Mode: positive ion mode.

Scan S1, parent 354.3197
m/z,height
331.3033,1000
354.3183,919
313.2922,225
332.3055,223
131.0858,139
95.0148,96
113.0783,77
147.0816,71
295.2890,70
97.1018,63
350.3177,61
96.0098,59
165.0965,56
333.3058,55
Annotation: Low-mass fragments fit 131.0858 C10H11+, 97.1018 C7H13+. Formula: undetermined. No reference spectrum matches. Observed at 7.7 min.

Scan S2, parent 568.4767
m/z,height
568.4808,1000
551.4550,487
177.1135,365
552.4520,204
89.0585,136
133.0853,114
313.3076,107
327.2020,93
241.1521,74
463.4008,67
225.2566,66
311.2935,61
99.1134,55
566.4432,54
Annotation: Ion formula probably C30H66NO8+. Confidence 0.58. Observed at 7.8 min.
Peaks:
  568.4808 C30H66NO8+ (precursor)
  551.4550 C30H63O8+ (NH3 lost)
  463.4008 C26H55O6+
  327.2020 C14H31O8+
  311.2935 C20H39O2+
  225.2566 C16H33+

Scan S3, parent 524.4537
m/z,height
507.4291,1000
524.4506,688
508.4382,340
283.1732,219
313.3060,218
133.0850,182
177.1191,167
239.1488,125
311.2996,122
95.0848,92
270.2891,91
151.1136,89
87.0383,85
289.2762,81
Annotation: The ion is C28H62NO7+. A better scan would help confirm this. Observed at 7.8 min.

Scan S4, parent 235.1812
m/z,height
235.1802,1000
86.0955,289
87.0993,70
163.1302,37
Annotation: Ion formula probably C14H23N2O+. Confidence 0.62. Observed at 7.9 min.
Peaks:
  235.1802 C14H23N2O+ (precursor)
  86.0955 C5H12N+

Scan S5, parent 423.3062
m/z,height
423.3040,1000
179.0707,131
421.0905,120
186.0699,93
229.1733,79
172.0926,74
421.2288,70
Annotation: Ion formula probably C23H44NaO5+. Another ion of the same compound would help confirm this. Observed at 7.9 min.

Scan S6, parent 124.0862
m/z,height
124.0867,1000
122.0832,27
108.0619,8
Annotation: Ion formula probably C6H10N3+. A better scan would help confirm this. Observed at 8.1 min.

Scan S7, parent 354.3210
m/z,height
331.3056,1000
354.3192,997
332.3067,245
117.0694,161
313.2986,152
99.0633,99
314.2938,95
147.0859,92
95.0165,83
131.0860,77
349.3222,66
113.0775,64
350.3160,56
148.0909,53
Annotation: Low-mass fragments fit 131.0860 C10H11+, 117.0694 C9H9+. Formula: undetermined. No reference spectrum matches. Observed at 8.1 min.

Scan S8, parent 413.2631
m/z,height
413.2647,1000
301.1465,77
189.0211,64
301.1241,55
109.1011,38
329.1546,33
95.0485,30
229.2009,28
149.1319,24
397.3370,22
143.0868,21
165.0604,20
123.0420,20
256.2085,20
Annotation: The ion is C24H38NaO4+. A better scan would help confirm this. Observed at 8.2 min.

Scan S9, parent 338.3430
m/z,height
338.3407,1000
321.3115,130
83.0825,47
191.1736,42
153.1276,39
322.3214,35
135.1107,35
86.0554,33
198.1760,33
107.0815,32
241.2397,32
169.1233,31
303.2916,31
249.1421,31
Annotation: The ion is C22H44NO+. A better scan would help confirm this. Observed at 8.3 min.

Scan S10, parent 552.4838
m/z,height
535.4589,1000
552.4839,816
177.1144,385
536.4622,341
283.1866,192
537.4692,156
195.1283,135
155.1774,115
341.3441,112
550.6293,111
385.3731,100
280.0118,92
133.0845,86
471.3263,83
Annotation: Ion formula probably C30H66NO7+. A better scan would help confirm this. Confidence 0.73. Observed at 8.4 min.
Peaks:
  552.4839 C30H66NO7+ (precursor)
  535.4589 C30H63O7+ (NH3 lost)

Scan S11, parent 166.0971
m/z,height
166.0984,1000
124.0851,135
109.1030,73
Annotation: Ion formula probably C8H12N3O+. A better scan would help confirm this. Observed at 8.4 min.

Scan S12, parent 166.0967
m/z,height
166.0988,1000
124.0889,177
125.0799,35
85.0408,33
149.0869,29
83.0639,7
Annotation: Ion C8H12N3O+, likely [M+H]+ of C8H11N3O; structure open. Observed at 8.6 min.

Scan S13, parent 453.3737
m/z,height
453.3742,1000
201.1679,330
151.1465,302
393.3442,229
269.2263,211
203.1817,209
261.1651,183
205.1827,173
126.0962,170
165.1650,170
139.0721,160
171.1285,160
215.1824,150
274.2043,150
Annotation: Ion formula probably C31H49O2+. Much of the strong signal is not assigned to this ion. Observed at 8.8 min.

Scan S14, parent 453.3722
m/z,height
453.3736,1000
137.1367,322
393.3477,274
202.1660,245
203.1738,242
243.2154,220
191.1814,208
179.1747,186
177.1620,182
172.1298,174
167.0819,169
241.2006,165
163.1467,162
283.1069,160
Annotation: The ion is C31H49O2+. Much of the strong signal is not assigned to this ion. Observed at 8.8 min.

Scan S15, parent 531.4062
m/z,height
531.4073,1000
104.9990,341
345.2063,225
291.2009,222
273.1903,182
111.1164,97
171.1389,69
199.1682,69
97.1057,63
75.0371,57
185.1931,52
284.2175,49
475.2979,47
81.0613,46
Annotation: The ion is C30H59O5S+. A better scan would help confirm this. Observed at 8.9 min.

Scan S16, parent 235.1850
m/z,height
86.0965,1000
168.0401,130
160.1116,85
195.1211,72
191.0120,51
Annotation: Low-mass fragments fit 86.0965 C5H12N+. Often a marker: 86.0965 (leucine or isoleucine immonium); isomers are possible. Formula: undetermined. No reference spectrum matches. Observed at 9.4 min.

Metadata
Organism: Homo sapiens
Acquired on: maXis
Preparation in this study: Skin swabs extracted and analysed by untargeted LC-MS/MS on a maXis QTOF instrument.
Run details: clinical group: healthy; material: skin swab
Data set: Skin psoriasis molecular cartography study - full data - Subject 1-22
